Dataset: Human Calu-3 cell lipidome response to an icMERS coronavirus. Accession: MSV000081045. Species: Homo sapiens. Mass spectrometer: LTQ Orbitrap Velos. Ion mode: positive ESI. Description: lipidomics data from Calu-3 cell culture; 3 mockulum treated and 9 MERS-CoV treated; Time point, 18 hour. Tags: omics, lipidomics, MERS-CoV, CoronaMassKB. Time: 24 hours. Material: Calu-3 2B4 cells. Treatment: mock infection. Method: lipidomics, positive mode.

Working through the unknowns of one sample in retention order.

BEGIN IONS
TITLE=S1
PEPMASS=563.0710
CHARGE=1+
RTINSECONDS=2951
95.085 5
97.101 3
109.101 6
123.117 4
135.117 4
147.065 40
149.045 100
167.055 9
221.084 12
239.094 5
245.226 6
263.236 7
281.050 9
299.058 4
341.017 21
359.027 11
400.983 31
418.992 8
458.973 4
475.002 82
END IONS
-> Reads as siloxane background ion.

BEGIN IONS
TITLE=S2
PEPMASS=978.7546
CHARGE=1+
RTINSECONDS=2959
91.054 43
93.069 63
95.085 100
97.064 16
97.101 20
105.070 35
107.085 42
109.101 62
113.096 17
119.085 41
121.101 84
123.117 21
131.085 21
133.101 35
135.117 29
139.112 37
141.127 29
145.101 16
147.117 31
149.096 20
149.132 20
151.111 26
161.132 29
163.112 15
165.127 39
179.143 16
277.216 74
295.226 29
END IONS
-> C57H104NO11+; most likely C57H100O11 as [M+NH4]+. No structure assigned. Class: Glycerolipids.
Peak assignments: 91.054 C7H7+ | 93.069 C7H9+ | 95.085 C7H11+ | 97.064 C6H9O+ | 97.101 C7H13+ | 105.070 C8H9+ | 107.085 C8H11+ | 109.101 C8H13+ | 113.096 C7H13O+ | 119.085 C9H11+ | 121.101 C9H13+ | 123.117 C9H15+ | 131.085 C10H11+ | 133.101 C10H13+ | 135.117 C10H15+ | 139.112 C9H15O+ | 141.127 C9H17O+ | 145.101 C11H13+ | 147.117 C11H15+ | 149.096 C10H13O+ | 149.132 C11H17+ | 151.111 C10H15O+ | 161.132 C12H17+ | 163.112 C11H15O+ | 165.127 C11H17O+ | 179.143 C12H19O+ | 277.216 C18H29O2+ | 295.226 C18H31O3+

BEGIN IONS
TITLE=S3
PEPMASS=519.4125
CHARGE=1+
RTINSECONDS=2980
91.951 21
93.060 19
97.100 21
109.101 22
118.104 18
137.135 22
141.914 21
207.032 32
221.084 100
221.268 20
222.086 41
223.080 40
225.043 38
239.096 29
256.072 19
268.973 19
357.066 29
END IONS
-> Ion formula probably C31H55N2O4+. This scan alone may not settle the call.

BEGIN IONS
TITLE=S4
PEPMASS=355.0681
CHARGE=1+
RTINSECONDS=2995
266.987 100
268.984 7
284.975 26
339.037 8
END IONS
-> Reads as siloxane background ion. This scan alone may not settle the call.

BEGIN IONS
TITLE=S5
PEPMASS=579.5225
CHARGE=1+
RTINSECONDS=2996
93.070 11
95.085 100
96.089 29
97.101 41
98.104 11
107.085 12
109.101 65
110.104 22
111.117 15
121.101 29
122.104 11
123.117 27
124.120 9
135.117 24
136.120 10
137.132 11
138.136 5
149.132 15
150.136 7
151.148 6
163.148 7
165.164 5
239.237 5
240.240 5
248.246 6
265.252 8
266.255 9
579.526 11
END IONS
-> Fragments with one fitting formula: 165.164 C12H21+, 163.148 C12H19+, 151.148 C11H19+, 149.132 C11H17+, 137.132 C10H17+, 135.117 C10H15+, 123.117 C9H15+, 121.101 C9H13+, 111.117 C8H15+, 109.101 C8H13+, 107.085 C8H11+, 97.101 C7H13+, 95.085 C7H11+, 93.070 C7H9+. Tentative formulas, best first: C39H67N2O+ 0.10.

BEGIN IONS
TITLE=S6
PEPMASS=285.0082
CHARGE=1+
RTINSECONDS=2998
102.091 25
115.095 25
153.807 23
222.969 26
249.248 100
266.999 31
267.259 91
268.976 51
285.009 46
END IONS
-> Precursor loses H2O to 266.999.

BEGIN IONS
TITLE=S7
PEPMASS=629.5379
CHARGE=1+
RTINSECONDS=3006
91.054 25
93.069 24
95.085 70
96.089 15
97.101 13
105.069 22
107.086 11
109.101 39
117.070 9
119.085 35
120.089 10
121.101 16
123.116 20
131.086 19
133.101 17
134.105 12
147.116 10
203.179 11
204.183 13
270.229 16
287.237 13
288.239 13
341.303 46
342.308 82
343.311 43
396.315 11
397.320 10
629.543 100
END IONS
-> Ion formula probably C41H71O4+. What was isolated is the M+2 isotope of that ion.

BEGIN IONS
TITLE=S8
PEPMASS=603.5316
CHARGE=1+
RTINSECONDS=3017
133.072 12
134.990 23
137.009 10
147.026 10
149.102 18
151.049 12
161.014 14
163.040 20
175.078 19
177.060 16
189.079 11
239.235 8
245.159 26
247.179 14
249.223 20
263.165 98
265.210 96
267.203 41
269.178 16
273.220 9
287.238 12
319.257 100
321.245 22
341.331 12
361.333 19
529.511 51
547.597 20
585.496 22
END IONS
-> Ion formula probably C39H71O4+.

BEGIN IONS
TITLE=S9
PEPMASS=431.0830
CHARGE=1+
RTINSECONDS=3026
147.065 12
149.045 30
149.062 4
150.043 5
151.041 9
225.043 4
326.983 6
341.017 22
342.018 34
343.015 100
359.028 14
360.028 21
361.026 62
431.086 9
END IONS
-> Reads as metal adduct ion.

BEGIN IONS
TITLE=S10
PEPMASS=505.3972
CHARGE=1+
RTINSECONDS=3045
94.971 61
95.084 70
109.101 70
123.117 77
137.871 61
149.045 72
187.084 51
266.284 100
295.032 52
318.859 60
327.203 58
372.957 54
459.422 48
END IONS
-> Ion formula probably C30H53N2O4+.

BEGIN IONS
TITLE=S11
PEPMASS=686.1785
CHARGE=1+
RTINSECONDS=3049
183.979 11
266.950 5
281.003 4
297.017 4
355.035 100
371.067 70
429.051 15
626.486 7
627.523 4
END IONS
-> Reads as siloxane background ion. This scan alone may not settle the call.

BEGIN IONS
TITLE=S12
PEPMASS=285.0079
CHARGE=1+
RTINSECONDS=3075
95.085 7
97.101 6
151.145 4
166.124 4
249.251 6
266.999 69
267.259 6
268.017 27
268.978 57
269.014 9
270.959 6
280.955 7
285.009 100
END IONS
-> Reads as siloxane background ion.

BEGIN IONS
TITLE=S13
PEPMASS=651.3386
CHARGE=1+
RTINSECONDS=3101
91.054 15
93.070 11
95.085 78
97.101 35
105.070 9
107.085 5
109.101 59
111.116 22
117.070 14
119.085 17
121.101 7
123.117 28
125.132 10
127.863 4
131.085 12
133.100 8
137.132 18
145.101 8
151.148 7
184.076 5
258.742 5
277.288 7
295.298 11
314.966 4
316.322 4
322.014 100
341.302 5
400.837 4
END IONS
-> Fragments with one fitting formula: 151.148 C11H19+, 145.101 C11H13+, 137.132 C10H17+, 133.100 C10H13+, 131.085 C10H11+, 125.132 C9H17+, 123.117 C9H15+, 121.101 C9H13+, 119.085 C9H11+, 117.070 C9H9+, 111.116 C8H15+, 109.101 C8H13+, 105.070 C8H9+, 97.101 C7H13+, 95.085 C7H11+, 93.070 C7H9+, 91.054 C7H7+. Commonly read as 91.054 (benzyl or tropylium), though other structures fit. Tentative formulas, best first: C40H47N2O6+ 0.12.

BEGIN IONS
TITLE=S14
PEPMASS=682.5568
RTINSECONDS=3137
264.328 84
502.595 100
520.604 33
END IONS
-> Composition C40H76NO7+; not identified further. This scan alone may not settle the call. Some main peaks are unassigned, so the spectrum may be mixed.

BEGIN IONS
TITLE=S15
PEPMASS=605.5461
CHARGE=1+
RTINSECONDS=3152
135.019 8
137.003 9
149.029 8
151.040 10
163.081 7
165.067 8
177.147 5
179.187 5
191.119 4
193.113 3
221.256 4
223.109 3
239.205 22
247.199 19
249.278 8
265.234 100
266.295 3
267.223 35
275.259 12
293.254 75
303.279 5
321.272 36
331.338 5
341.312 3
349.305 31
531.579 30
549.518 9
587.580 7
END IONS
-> Composition C39H73O4+; not identified further. This scan alone may not settle the call.
